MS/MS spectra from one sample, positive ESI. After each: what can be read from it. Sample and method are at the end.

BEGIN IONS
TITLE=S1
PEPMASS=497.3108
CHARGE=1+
497.311 100 precursor
461.290 27 C27H41O6+ (2 H2O lost)
443.279 71 C27H39O5+ (3 H2O lost)
425.268 91 C27H37O4+ (H8O4 lost)
407.257 49 C27H35O3+ (H10O5 lost)
369.206 39
351.195 57
343.226 25
325.217 17
311.200 22
299.163 15
283.169 26
281.154 24
269.154 17 C18H21O2+
189.091 16 C12H13O2+
165.127 22 C11H17O+
143.107 39 C8H15O2+
125.096 51 C8H13O+
99.081 33 C6H11O+
97.065 16 C6H9O+
81.071 19 C6H9+
69.071 19 C5H9+
END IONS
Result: Ion C27H45O8+, likely [M+H]+ of C27H44O8; structure open. Class: Steroids and steroid derivatives. (p = 0.88). tR 4.4 min.
Possible structures for C27H44O8 [M+H]+ (probability): Turkesterone, CC(C)(O)CCC(O)C(C)(O)C1CCC2(O)C3=CC(=O)C4CC(O)C(O)CC4(C)C3C(O)CC12C, p=0.10 | CC(C)(O)CCC(O)C(C)(O)C1CCC2(O)C3=CC(=O)C4(O)CC(O)C(O)CC4(C)C3CCC12C, p=0.06 | not listed, p=0.84

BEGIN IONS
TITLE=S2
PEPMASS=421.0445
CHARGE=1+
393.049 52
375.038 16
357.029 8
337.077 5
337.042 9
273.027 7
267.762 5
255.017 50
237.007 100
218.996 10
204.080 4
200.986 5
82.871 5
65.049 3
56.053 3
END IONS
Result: Likely metal adduct ion. (p = 0.63). tR 4.3 min.

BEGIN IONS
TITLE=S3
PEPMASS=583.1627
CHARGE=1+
583.163 89 precursor
389.021 4
379.100 42 C16H20NaO9+
361.089 100 C16H18NaO8+
245.063 15 C8H14NaO7+
END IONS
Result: [M+Na]+ of C24H32O15; a weak lead is COc1cc(C=CC(=O)OC2C(O)C(CO)OC2(CO)OC2OC(COC(C)=O)C(O)C(O)C2O)ccc1O or something close to it. Class: Cinnamic acids and derivatives. (p = 0.52). tR 4.5 min.
Possible structures for C24H32O15 [M+Na]+ (probability): COc1cc(C=CC(=O)OC2C(O)C(CO)OC2(CO)OC2OC(COC(C)=O)C(O)C(O)C2O)ccc1O, p=0.18 | COc1cc(C=CC(=O)OCC2OC(CO)(OC3OC(COC(C)=O)C(O)C(O)C3O)C(O)C2O)ccc1O, p=0.09 | COc1cc(C=CC(=O)OC2C(O)C(CO)OC2(CO)OC2OC(CO)C(O)C(O)C2OC(C)=O)ccc1O (in silico), p=0.06 | not listed, p=0.67

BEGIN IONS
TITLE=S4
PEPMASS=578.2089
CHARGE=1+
339.107 38 C16H19O8+
321.096 8 C16H17O7+
177.054 100 C10H9O3+
145.028 4
127.039 30 C6H7O3+
109.029 10 C6H5O2+
99.044 6 C5H7O2+
END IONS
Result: [M+NH4]+ of C24H32O15; a weak lead is COc1cc(C=CC(=O)OCC2OC(CO)(OC3OC(COC(C)=O)C(O)C(O)C3O)C(O)C2O)ccc1O or something close to it. Class: Cinnamic acids and derivatives. (p = 0.53). tR 4.6 min.
Possible structures for C24H32O15 [M+NH4]+ (probability): COc1cc(C=CC(=O)OCC2OC(CO)(OC3OC(COC(C)=O)C(O)C(O)C3O)C(O)C2O)ccc1O, p=0.23 | not listed, p=0.77

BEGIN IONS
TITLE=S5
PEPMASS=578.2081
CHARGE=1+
339.107 79 C16H19O8+
321.098 11 C16H17O7+
195.064 5
177.055 100 C10H9O3+
127.039 36 C6H7O3+
109.029 10 C6H5O2+
99.044 7 C5H7O2+
69.034 4
END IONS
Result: [M+NH4]+ of C24H32O15; a weak lead is COc1cc(C=CC(=O)OCC2OC(CO)(OC3OC(COC(C)=O)C(O)C(O)C3O)C(O)C2O)ccc1O or something close to it. Class: Cinnamic acids and derivatives. (p = 0.53). tR 4.5 min.
Possible structures for C24H32O15 [M+NH4]+ (probability): COc1cc(C=CC(=O)OCC2OC(CO)(OC3OC(COC(C)=O)C(O)C(O)C3O)C(O)C2O)ccc1O, p=0.23 | not listed, p=0.77

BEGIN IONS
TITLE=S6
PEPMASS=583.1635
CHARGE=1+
583.163 97 precursor
379.099 46 C16H20NaO9+
361.089 100 C16H18NaO8+
271.825 4
245.064 17 C8H14NaO7+
172.930 5
119.117 4
118.116 4
64.000 4
END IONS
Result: [M+Na]+ of C24H32O15; a weak lead is COc1cc(C=CC(=O)OC2C(O)C(CO)OC2(CO)OC2OC(COC(C)=O)C(O)C(O)C2O)ccc1O or something close to it. Class: Cinnamic acids and derivatives. (p = 0.52). tR 4.5 min.
Possible structures for C24H32O15 [M+Na]+ (probability): COc1cc(C=CC(=O)OC2C(O)C(CO)OC2(CO)OC2OC(COC(C)=O)C(O)C(O)C2O)ccc1O, p=0.18 | COc1cc(C=CC(=O)OCC2OC(CO)(OC3OC(COC(C)=O)C(O)C(O)C3O)C(O)C2O)ccc1O, p=0.09 | COc1cc(C=CC(=O)OC2C(O)C(CO)OC2(CO)OC2OC(CO)C(O)C(O)C2OC(C)=O)ccc1O (in silico), p=0.06 | not listed, p=0.67

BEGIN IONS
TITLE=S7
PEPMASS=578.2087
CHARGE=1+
339.107 34 C16H19O8+
321.096 6 C16H17O7+
195.065 4
177.055 100 C10H9O3+
145.049 3
145.028 4
127.039 30 C6H7O3+
109.029 9 C6H5O2+
99.044 5 C5H7O2+
END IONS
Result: [M+NH4]+ of C24H32O15; a weak lead is COc1cc(C=CC(=O)OCC2OC(CO)(OC3OC(COC(C)=O)C(O)C(O)C3O)C(O)C2O)ccc1O or something close to it. Class: Cinnamic acids and derivatives. (p = 0.53). tR 4.6 min.
Possible structures for C24H32O15 [M+NH4]+ (probability): COc1cc(C=CC(=O)OCC2OC(CO)(OC3OC(COC(C)=O)C(O)C(O)C3O)C(O)C2O)ccc1O, p=0.23 | not listed, p=0.77

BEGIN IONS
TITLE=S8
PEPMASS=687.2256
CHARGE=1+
555.133 10
528.444 8
364.352 9
337.092 14 C16H17O8+
337.056 12 C15H13O9+
261.918 7
239.166 8
163.039 100 C9H7O3+
127.040 13 C6H7O3+
98.060 46
END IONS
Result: Tentative composition C32H40NaO15+. This ion alone may not settle the call. (p = 0.83). tR 4.6 min.

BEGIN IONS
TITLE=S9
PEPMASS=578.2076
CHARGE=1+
339.107 63 C16H19O8+
321.098 9 C16H17O7+
195.066 6 C10H11O4+
177.055 100 C10H9O3+
145.029 3
127.039 33 C6H7O3+
109.029 11 C6H5O2+
99.045 8 C5H7O2+
END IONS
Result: [M+NH4]+ of C24H32O15; a weak lead is COc1cc(C=CC(=O)OCC2OC(CO)(OC3OC(COC(C)=O)C(O)C(O)C3O)C(O)C2O)ccc1O or something close to it. Class: Cinnamic acids and derivatives. (p = 0.53). tR 4.5 min.
Possible structures for C24H32O15 [M+NH4]+ (probability): COc1cc(C=CC(=O)OCC2OC(CO)(OC3OC(COC(C)=O)C(O)C(O)C3O)C(O)C2O)ccc1O, p=0.23 | not listed, p=0.77

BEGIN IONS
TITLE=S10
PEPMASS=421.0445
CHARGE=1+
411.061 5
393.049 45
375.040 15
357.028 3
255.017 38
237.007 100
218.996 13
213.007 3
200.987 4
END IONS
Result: Likely metal adduct ion. (p = 0.63). tR 4.4 min.

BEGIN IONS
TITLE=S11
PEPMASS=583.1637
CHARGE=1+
583.162 74 precursor
400.853 3
379.100 44 C16H20NaO9+
361.089 100 C16H18NaO8+
305.218 4
270.716 4
245.064 10 C8H14NaO7+
END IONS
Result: [M+Na]+ of C24H32O15; a weak lead is COc1cc(C=CC(=O)OC2C(O)C(CO)OC2(CO)OC2OC(COC(C)=O)C(O)C(O)C2O)ccc1O or something close to it. Class: Cinnamic acids and derivatives. (p = 0.52). tR 4.6 min.
Possible structures for C24H32O15 [M+Na]+ (probability): COc1cc(C=CC(=O)OC2C(O)C(CO)OC2(CO)OC2OC(COC(C)=O)C(O)C(O)C2O)ccc1O, p=0.18 | COc1cc(C=CC(=O)OCC2OC(CO)(OC3OC(COC(C)=O)C(O)C(O)C3O)C(O)C2O)ccc1O, p=0.09 | COc1cc(C=CC(=O)OC2C(O)C(CO)OC2(CO)OC2OC(CO)C(O)C(O)C2OC(C)=O)ccc1O (in silico), p=0.06 | not listed, p=0.67

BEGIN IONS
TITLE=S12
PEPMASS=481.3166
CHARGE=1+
463.305 12 C27H43O6+ (H2O lost)
445.295 100 C27H41O5+ (2 H2O lost)
427.284 44 C27H39O4+ (3 H2O lost)
409.274 18 C27H37O3+ (H8O4 lost)
391.263 8 C27H35O2+ (H10O5 lost)
371.221 73
319.190 10 C19H27O4+ (piece *C1CCC2(O)C3=CC(=O)C4CC(O)C(O)CC4(C)C3CCC12C)
313.216 7
303.196 12 C19H27O3+
301.180 13
295.205 7
283.169 12
265.159 7
165.127 71 C11H17O+
143.107 6 C8H15O2+
127.112 6 C8H15O+
125.096 17 C8H13O+
107.086 10 C8H11+
99.081 15 C6H11O+
97.065 7 C6H9O+
81.070 9 C6H9+
69.071 12 C5H9+
END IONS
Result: Likely Ecdysterone, CC(C)(O)CCC(O)C(C)(O)C1CCC2(O)C3=CC(=O)C4CC(O)C(O)CC4(C)C3CCC12C (C27H44O7, [M+H]+). Class: Steroids and steroid derivatives. (p = 0.78). tR 4.4 min.
Possible structures for C27H44O7 [M+H]+ (probability): Ecdysterone, CC(C)(O)CCC(O)C(C)(O)C1CCC2(O)C3=CC(=O)C4CC(O)C(O)CC4(C)C3CCC12C, p=0.78 | CC(C)(O)CCC(O)C(C)(O)C1CCC(=O)C23CC(=O)C4CC(O)C(O)CC4(C)C2CCC13C, p=0.03 | not listed, p=0.19

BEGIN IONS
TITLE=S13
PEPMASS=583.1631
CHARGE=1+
583.163 96 precursor
379.100 44 C16H20NaO9+
361.089 100 C16H18NaO8+
245.063 14 C8H14NaO7+
END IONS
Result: [M+Na]+ of C24H32O15; a weak lead is COc1cc(C=CC(=O)OC2C(O)C(CO)OC2(CO)OC2OC(COC(C)=O)C(O)C(O)C2O)ccc1O or something close to it. Class: Cinnamic acids and derivatives. (p = 0.52). tR 4.5 min.
Possible structures for C24H32O15 [M+Na]+ (probability): COc1cc(C=CC(=O)OC2C(O)C(CO)OC2(CO)OC2OC(COC(C)=O)C(O)C(O)C2O)ccc1O, p=0.18 | COc1cc(C=CC(=O)OCC2OC(CO)(OC3OC(COC(C)=O)C(O)C(O)C3O)C(O)C2O)ccc1O, p=0.09 | COc1cc(C=CC(=O)OC2C(O)C(CO)OC2(CO)OC2OC(CO)C(O)C(O)C2OC(C)=O)ccc1O (in silico), p=0.06 | not listed, p=0.67

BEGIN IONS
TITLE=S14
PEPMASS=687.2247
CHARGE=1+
591.496 5
555.135 8
442.499 5
411.094 14 C18H19O11+
231.051 6
213.040 8 C9H9O6+
201.918 5
163.039 100 C9H7O3+
140.071 6
127.039 21 C6H7O3+
109.029 10 C6H5O2+
98.060 50
89.036 4
86.027 4
END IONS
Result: Tentative composition C32H40NaO15+. This ion alone may not settle the call. (p = 0.66). tR 4.5 min.

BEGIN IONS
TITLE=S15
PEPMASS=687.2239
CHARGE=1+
555.143 6
411.094 13 C18H19O11+
323.318 5
213.039 7 C9H9O6+
181.050 7 C9H9O4+
163.039 100 C9H7O3+
159.028 4 C6H7O5+
127.039 9 C6H7O3+
109.029 10 C6H5O2+
98.061 17
END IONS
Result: Tentative composition C32H40NaO15+. This ion alone may not settle the call. (p = 0.56). tR 4.5 min.

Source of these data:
Sample origin: Siderasis fuscata
MS platform: Orbitrap Fusion
Material: leaf
Setting: botanical garden, adult live plants
Data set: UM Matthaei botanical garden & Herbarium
Keywords: Plant peptides
